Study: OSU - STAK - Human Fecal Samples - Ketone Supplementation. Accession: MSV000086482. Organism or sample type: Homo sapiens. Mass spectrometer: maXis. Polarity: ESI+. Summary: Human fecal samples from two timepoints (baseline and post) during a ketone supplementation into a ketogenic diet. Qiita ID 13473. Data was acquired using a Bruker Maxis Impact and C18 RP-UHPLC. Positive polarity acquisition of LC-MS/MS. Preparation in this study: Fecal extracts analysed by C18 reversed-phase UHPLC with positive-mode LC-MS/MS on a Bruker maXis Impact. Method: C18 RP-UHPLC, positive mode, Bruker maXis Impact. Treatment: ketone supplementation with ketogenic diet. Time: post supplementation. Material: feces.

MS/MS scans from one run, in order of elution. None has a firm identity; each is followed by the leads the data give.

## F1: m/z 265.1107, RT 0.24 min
[81.0475 (0.14); 84.0460 (0.04); 84.0831 (0.11); 110.0730 (0.05); 122.0715 (1.00) [C6H8N3+]; 123.0751 (0.10); 137.0736 (0.04); 144.0481 (0.40) [C6H10NOS+]; 153.0663 (0.03); 164.0802 (0.03); 172.9513 (0.03); 197.0570 (0.03)]
ID: Composition C12H17N4OS+; not identified further. Likely class: Diazines. A better scan would help confirm this.

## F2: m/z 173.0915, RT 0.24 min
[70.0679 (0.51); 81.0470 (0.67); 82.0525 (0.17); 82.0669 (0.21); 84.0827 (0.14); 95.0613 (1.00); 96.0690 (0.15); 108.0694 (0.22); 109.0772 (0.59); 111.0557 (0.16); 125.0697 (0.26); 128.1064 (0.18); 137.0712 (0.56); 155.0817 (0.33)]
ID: Composition C7H13N2O3+; not identified further. This ion alone may not settle the call.

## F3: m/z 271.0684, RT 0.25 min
[70.0679 (0.14); 84.0830 (0.42); 96.0704 (0.14); 108.0464 (0.54); 109.0490 (0.15); 110.0705 (0.39); 122.0606 (0.79) [C7H8NO+]; 123.0653 (0.18); 126.0541 (1.00) [C6H8NO2+]; 132.1014 (0.58) [C6H14NO2+]; 138.0566 (0.20); 141.0654 (0.88) [C6H9N2O2+]; 141.1025 (0.15) [C7H13N2O+]; 269.1560 (0.15)]
ID: C9H16KN2O5+; most likely C9H16N2O5 as [M+K]+. No structure assigned. This ion alone may not settle the call.

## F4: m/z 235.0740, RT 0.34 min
[87.0280 (0.16); 94.0660 (0.04); 95.0752 (0.07); 100.0401 (0.13) [C4H6NO2+]; 113.0301 (0.11); 114.0371 (0.23) [C5H8NS+]; 128.0528 (1.00) [C6H10NS+]; 129.0552 (0.05); 130.0486 (0.04); 146.0633 (0.06) [C6H12NOS+ (C2H3NO3 lost)]; 160.0414 (0.28); 174.0577 (0.17) [C7H12NO2S+ (CH3NO2 lost)]; 191.0839 (0.07) [C7H15N2O2S+ (CO2 lost)]; 200.0357 (0.05)]
ID: Tentative composition C8H15N2O4S+. The call may need more than this one scan.
Candidates for C8H14N2O4S [M+H]+, with the chance of each: CC1(C)SC(C(N)C(=O)O)NC1C(=O)O (0.12); not listed (0.88)

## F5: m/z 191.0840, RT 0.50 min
[82.0668 (0.04); 86.0079 (0.04); 87.0272 (0.05); 94.0659 (0.09) [C6H8N+ (CH7NO2S lost)]; 95.0732 (0.05); 100.0405 (0.15); 102.0374 (0.04) [C4H8NS+ (C3H7NO2 lost)]; 112.0225 (0.07); 113.0297 (0.25); 114.0354 (0.04); 128.0528 (1.00) [C6H10NS+ (CH5NO2 lost)]; 129.0545 (0.06); 146.0616 (0.04); 174.0577 (0.12) [C7H12NO2S+ (NH3 lost)]]
ID: Tentative composition C7H15N2O2S+.

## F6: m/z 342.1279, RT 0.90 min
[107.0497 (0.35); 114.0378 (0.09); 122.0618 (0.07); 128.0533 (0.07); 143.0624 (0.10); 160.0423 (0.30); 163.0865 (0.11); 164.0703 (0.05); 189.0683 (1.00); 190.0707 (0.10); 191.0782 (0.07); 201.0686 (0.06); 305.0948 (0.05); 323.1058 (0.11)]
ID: Fragments with one fitting formula: 107.0497 C7H7O+. Tentative formulas, best first: C17H25ClNO2S+ (score 0.08, explains 60%).

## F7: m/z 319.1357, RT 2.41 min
[107.0525 (0.03); 130.0642 (0.03); 193.0816 (0.02); 239.0917 (0.03); 259.1144 (0.03) [C10H20NaO6+ (C2H4O2 lost)]; 261.1310 (0.34) [C10H22NaO6+ (C2H2O2 lost)]; 277.1316 (0.03); 319.1361 (1.00) [C12H24NaO8+ precursor]]
ID: Tentative composition C12H24NaO8+.

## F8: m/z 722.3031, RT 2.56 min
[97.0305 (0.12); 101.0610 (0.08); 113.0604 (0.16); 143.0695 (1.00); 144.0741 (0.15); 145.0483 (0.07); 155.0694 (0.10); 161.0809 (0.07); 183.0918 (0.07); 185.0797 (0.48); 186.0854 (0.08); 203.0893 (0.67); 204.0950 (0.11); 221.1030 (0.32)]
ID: Not annotated.

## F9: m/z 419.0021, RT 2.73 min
[85.0302 (0.44); 163.0135 (0.37) [C4H9ClNaO3+]; 165.0116 (0.26); 182.9767 (0.27) [C9H5Cl2+]; 182.9958 (0.29); 198.9927 (0.31); 200.9884 (0.87); 219.0173 (0.51); 221.0176 (0.67) [C6H11ClNaO5+]; 236.9806 (0.25); 237.0277 (0.29); 238.9842 (0.91) [C6H10Cl2NaO4+]; 240.9807 (0.38) [C11H7Cl2O2+]; 419.0016 (1.00) [C12H19Cl3NaO8+ precursor]]
ID: Tentative composition C12H19Cl3NaO8+. This ion alone may not settle the call.

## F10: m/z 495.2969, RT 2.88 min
[100.0765 (0.08) [C5H10NO+]; 129.1388 (0.05) [C7H17N2+]; 155.1189 (0.16); 174.0572 (0.07); 225.0901 (0.08) [C15H13O2+]; 323.1060 (0.08); 350.1753 (0.05) [C22H24NO3+]; 421.2145 (0.11); 452.2531 (0.11) [C26H34N3O4+ (C2H5N lost)]; 466.2687 (0.36) [C27H36N3O4+ (CH3N lost)]; 467.2747 (0.08); 478.2742 (0.10); 479.2689 (0.05); 495.2955 (1.00) [C28H39N4O4+ precursor]]
ID: C28H39N4O4+; most likely C28H38N4O4 as [M+H]+. No structure assigned. A better scan would help confirm this.

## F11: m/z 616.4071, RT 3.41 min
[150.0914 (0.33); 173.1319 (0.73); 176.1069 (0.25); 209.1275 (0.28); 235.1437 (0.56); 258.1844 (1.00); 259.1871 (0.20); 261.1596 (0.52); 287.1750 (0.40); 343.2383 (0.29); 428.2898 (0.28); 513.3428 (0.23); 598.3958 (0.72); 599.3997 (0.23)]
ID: Mass differences fit H2O to 598.3958. Fragments with one fitting formula: 173.1319 C13H17+, 150.0914 C9H12NO+.

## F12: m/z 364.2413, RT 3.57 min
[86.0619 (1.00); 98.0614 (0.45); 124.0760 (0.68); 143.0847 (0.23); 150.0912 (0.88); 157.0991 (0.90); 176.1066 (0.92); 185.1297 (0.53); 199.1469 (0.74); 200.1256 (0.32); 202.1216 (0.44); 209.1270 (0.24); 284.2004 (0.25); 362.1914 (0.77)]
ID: Fragments with one fitting formula: 150.0912 C9H12NO+, 143.0847 C11H11+, 124.0760 C7H10NO+.

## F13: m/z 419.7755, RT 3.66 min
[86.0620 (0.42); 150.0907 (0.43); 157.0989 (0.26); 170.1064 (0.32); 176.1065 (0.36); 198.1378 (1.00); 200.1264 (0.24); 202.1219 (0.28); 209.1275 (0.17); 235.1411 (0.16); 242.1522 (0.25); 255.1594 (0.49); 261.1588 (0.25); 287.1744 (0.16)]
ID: Unknown.

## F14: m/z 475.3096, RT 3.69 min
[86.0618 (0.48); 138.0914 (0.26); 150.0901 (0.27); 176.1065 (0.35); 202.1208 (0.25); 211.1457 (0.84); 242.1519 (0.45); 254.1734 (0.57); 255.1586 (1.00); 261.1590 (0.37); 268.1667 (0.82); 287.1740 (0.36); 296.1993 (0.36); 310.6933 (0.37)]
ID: Fragments with one fitting formula: 138.0914 C8H12NO+.

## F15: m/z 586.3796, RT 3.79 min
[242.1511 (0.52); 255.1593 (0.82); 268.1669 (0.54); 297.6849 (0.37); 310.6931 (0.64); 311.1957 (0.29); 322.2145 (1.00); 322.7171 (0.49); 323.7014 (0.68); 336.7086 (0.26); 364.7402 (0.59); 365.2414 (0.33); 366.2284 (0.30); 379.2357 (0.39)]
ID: Not annotated.

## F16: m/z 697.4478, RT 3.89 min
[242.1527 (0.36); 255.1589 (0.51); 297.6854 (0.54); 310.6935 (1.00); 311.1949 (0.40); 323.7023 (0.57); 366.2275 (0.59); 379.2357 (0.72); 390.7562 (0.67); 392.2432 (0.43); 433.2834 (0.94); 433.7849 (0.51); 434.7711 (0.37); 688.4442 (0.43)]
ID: Not annotated.

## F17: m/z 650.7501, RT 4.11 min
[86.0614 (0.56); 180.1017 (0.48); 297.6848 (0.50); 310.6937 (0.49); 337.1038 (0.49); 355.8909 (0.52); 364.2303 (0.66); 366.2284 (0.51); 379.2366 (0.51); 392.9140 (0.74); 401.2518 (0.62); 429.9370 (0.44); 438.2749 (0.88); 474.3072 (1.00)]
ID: Unknown.

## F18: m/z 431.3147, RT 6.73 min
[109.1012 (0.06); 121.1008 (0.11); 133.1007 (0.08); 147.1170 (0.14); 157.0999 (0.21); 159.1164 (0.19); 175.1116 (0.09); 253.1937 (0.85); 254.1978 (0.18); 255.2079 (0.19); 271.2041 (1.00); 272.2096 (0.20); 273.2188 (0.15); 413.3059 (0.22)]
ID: C27H43O4+; most likely C27H42O4 as [M+H]+. No structure assigned.

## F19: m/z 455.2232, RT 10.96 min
[121.0631 (0.21) [C6H10NaO+]; 123.0420 (1.00) [C5H8NaO2+]; 137.0579 (0.35) [C6H10NaO2+]; 179.1051 (0.24) [C9H16NaO2+]; 181.0816 (0.20); 195.0918 (0.21); 197.0762 (0.23); 209.0781 (0.53) [C9H14NaO4+]; 237.1105 (0.38) [C11H18NaO4+]; 251.1265 (0.28) [C14H19O4+]; 253.1411 (0.25) [C12H22NaO4+]; 267.1180 (0.30); 323.1440 (0.22); 455.2256 (0.20) [C21H36NaO9+ precursor]]
ID: C21H36NaO9+; most likely C21H36O9 as [M+Na]+. No structure assigned.

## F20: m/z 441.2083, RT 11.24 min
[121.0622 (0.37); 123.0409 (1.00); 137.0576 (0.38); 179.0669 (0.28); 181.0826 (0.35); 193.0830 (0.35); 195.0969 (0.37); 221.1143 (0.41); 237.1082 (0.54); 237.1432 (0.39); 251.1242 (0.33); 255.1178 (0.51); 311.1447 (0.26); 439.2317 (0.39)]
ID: No confident match or formula.
